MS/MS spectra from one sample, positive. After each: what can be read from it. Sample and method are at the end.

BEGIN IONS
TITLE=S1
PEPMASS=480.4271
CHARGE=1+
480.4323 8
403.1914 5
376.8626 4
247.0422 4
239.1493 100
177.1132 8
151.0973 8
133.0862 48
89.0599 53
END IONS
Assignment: Tentatively 2-[2-[2-[2-(2-hexadecoxyethoxy)ethoxy]ethoxy]ethoxy]ethanol, CCCCCCCCCCCCCCCCOCCOCCOCCOCCOCCO or a related isomer (C26H54O6, [M+NH4]+). Retention time: 11.9 min.
Chance of each structure for C26H54O6 [M+NH4]+: 2-[2-[2-[2-(2-hexadecoxyethoxy)ethoxy]ethoxy]ethoxy]ethanol, CCCCCCCCCCCCCCCCOCCOCCOCCOCCOCCO: 0.55 | CCCCCCCCCCCCCCC(C)OCCOCCOCCOCCOCCO (in silico): 0.04 | other: 0.41
Assigned peaks: 151.0973 C6H15O4+ | 239.1493 C10H23O6+ | 480.4323 precursor

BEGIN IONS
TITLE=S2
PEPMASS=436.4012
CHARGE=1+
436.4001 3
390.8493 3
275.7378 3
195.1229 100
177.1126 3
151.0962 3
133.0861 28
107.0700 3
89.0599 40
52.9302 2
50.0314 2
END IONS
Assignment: Tentatively 2-[2-[2-(2-hexadecoxyethoxy)ethoxy]ethoxy]ethanol, CCCCCCCCCCCCCCCCOCCOCCOCCOCCO or a related isomer (C24H50O5, [M+NH4]+). Class: Organooxygen compounds. Retention time: 11.9 min.
Chance of each structure for C24H50O5 [M+NH4]+: 2-[2-[2-(2-hexadecoxyethoxy)ethoxy]ethoxy]ethanol, CCCCCCCCCCCCCCCCOCCOCCOCCOCCO: 0.52 | other: 0.48
Assigned peaks: 195.1229 C8H19O5+ | 436.4001 precursor

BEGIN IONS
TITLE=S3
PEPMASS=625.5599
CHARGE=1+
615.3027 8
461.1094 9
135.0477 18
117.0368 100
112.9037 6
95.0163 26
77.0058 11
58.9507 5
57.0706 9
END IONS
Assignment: Formula candidates: C39H77O3S+ 0.29. Retention time: 11.9 min.

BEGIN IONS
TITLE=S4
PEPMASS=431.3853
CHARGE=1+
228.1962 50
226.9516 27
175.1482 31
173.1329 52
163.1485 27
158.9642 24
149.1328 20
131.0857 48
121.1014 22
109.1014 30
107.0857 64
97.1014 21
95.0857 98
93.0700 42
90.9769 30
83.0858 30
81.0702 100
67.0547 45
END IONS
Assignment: Formula candidates: C24H51N2O4+ 0.56. If C24H51N2O4+: fragment formulas: 228.1962 C13H26NO2+, 175.1482 C13H19+, 173.1329 C13H17+, 163.1485 C12H19+, 149.1328 C11H17+, 131.0857 C10H11+, 121.1014 C9H13+, 109.1014 C8H13+, 107.0857 C8H11+, 97.1014 C7H13+, 95.0857 C7H11+, 93.0700 C7H9+, 83.0858 C6H11+, 81.0702 C6H9+, 67.0547 C5H7+. Retention time: 12.0 min.

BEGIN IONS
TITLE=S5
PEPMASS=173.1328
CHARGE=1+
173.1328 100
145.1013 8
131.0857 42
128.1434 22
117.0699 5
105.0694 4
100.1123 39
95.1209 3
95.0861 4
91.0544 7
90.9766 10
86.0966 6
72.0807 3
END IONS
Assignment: Neutral losses: C2H4 to 145.1013, C3H6 to 131.0857, C4H8 to 117.0699. Retention time: 12.1 min.

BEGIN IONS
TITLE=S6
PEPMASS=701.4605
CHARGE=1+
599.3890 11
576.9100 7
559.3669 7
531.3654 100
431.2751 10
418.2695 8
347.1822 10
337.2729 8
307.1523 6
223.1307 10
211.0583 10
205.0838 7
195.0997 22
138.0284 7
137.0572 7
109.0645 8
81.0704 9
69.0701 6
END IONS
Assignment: No confident match or formula. Retention time: 12.2 min.

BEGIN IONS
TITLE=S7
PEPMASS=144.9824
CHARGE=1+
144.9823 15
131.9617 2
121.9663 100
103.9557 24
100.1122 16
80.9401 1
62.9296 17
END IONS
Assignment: Likely inorganic or metal-containing ion. Retention time: 12.2 min.

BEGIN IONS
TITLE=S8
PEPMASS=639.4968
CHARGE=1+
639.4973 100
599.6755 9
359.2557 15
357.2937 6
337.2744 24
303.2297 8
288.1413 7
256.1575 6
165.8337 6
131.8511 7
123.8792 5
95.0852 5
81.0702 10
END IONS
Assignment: Likely formula C39H68O5 ([M+Na]+, ion C39H68NaO5+). Retention time: 12.3 min.
Assigned peaks: 81.0702 C6H9+ | 95.0852 C7H11+ | 303.2297 C18H32NaO2+ | 337.2744 C21H37O3+ | 359.2557 C21H36NaO3+ | 639.4973 precursor

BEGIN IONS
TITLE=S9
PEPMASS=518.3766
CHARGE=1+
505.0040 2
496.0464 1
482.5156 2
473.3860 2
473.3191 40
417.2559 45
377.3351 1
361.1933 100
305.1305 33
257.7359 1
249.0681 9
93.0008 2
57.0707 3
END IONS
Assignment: Formula candidates: C31H53NO3P+ 0.24. Neutral losses: C2H7N to 473.3191. Retention time: 12.5 min.

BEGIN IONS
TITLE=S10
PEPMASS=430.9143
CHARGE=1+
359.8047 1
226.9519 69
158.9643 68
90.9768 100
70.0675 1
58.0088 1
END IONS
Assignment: Likely salt cluster ion: C6H6O12Na7+. Retention time: 12.8 min.

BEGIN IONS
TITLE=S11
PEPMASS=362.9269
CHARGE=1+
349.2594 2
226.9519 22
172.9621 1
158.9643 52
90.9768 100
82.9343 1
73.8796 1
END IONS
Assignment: Likely inorganic or metal-containing ion. Retention time: 12.8 min.

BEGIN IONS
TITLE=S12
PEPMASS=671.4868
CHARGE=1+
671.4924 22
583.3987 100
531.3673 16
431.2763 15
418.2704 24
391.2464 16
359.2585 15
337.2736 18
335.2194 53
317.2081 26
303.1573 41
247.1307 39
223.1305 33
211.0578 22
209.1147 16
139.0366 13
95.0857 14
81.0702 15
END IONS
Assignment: Likely formula C39H68O7 ([M+Na]+, ion C39H68NaO7+). Retention time: 13.0 min.
Assigned peaks: 81.0702 C6H9+ | 95.0857 C7H11+ | 139.0366 C5H8NaO3+ | 209.1147 C10H18NaO3+ | 211.0578 C8H12NaO5+ | 223.1305 C11H20NaO3+ | 247.1307 C13H20NaO3+ | 303.1573 C16H24NaO4+ | 335.2194 C18H32NaO4+ | 337.2736 C21H37O3+ | 359.2585 C23H35O3+ | 391.2464 C21H36NaO5+ | 418.2704 C23H39NaO5+• | 431.2763 C24H40NaO5+ | 583.3987 C34H56NaO6+ | 671.4924 precursor

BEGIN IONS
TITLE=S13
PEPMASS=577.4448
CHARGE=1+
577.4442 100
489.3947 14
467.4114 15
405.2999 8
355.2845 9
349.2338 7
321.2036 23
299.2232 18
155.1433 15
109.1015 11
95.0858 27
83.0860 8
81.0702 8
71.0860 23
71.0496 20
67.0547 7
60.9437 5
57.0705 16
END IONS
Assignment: Ion formula probably C33H62NaO6+. Retention time: 13.1 min.
Assigned peaks: 57.0705 C4H9+ | 67.0547 C5H7+ | 71.0496 C4H7O+ | 71.0860 C5H11+ | 81.0702 C6H9+ | 83.0860 C6H11+ | 95.0858 C7H11+ | 109.1015 C8H13+ | 155.1433 C10H19O+ | 321.2036 C17H30NaO4+ | 355.2845 C21H39O4+ | 467.4114 C29H55O4+ | 489.3947 C31H53O4+ | 577.4442 precursor

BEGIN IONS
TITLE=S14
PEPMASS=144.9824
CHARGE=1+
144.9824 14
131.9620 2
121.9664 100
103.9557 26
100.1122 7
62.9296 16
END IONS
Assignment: Likely inorganic or metal-containing ion. Retention time: 13.1 min.

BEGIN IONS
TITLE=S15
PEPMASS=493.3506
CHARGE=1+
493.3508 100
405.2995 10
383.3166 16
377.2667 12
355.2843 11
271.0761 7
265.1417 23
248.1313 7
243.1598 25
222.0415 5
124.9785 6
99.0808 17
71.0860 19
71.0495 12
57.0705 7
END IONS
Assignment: Ion formula probably C27H50NaO6+. Retention time: 13.1 min.
Assigned peaks: 57.0705 C4H9+ | 71.0495 C4H7O+ | 71.0860 C5H11+ | 99.0808 C6H11O+ | 243.1598 C13H23O4+ | 265.1417 C13H22NaO4+ | 355.2843 C21H39O4+ | 377.2667 C21H38NaO4+ | 383.3166 C23H43O4+ | 405.2995 C25H41O4+ | 493.3508 precursor

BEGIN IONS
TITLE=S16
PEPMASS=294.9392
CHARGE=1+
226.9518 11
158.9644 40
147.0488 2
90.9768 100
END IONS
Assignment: Likely inorganic or metal-containing ion. Retention time: 13.2 min.

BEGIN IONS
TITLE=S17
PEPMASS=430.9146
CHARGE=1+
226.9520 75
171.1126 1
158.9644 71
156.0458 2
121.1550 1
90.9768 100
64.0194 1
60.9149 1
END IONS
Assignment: Likely salt cluster ion: C6H6O12Na7+. Retention time: 13.3 min.

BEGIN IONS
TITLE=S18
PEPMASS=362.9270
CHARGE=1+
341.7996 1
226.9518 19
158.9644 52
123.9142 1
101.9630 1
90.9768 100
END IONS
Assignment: Likely inorganic or metal-containing ion. Retention time: 13.3 min.

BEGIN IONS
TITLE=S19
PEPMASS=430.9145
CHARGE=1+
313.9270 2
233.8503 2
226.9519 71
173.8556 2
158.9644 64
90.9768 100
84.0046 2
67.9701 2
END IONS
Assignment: Likely salt cluster ion: C6H6O12Na7+. Retention time: 13.7 min.

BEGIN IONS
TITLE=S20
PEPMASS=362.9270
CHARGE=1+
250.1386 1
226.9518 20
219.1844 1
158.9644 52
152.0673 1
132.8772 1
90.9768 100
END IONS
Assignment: Likely inorganic or metal-containing ion. Retention time: 13.9 min.

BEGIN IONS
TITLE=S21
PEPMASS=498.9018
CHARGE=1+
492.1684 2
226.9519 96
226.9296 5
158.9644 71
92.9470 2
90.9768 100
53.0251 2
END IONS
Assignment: Likely salt cluster ion: C7H3O10F6Na6+. Retention time: 13.9 min.

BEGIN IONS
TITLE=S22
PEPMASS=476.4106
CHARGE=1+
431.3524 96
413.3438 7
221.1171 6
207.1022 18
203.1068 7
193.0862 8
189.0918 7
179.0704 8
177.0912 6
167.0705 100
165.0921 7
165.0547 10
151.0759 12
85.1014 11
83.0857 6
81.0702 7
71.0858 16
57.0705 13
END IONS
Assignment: Ion formula probably C30H54NO3+. This spectrum alone may not be enough to confirm it. Retention time: 13.9 min.
Assigned peaks: 57.0705 C4H9+ | 71.0858 C5H11+ | 81.0702 C6H9+ | 83.0857 C6H11+ | 85.1014 C6H13+ | 151.0759 C9H11O2+ | 165.0547 C9H9O3+ | 165.0921 C10H13O2+ | 167.0705 C9H11O3+ | 177.0912 C11H13O2+ | 179.0704 C10H11O3+ | 189.0918 C12H13O2+ | 193.0862 C11H13O3+ | 203.1068 C13H15O2+ | 207.1022 C12H15O3+ | 221.1171 C13H17O3+ | 431.3524 C28H47O3+

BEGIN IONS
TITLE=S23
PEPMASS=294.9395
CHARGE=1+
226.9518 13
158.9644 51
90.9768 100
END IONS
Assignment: Likely inorganic or metal-containing ion. Retention time: 13.9 min.

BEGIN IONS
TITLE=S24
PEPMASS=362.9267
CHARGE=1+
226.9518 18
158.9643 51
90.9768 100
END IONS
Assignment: Likely inorganic or metal-containing ion. Retention time: 13.9 min.

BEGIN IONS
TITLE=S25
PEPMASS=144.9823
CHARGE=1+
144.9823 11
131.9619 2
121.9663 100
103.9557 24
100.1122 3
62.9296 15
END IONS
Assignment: Likely inorganic or metal-containing ion. Retention time: 14.0 min.

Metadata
Acquired on: Q Exactive
Method: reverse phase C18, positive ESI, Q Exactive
Material: Burger
Extract: methanol-water 1:1
Dataset: Burger ingredients common human diet
Repository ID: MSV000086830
